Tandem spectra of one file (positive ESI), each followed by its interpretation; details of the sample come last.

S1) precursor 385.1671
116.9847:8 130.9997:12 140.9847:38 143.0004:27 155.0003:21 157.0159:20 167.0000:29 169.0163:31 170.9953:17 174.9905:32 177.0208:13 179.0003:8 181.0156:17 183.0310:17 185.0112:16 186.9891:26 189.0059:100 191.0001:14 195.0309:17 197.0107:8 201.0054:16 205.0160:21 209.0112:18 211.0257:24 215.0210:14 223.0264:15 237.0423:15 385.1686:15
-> Probably not a sample metabolite as such: nickel adduct ion, NiC14H35N2O4S+. Eluted at 7.7 min.

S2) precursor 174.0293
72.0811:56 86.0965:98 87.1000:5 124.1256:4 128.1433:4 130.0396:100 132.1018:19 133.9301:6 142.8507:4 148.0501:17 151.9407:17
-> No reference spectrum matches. No formula scored well. Losses from the precursor: CO2 to 130.0396. Fragments with one fitting formula: 130.0396 C7H4N3+. Eluted at 7.7 min.

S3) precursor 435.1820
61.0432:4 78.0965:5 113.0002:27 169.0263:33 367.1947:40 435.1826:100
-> Best ion formula, uncertain: C24H24FN4O3+. A better scan would help confirm this. Eluted at 7.7 min.
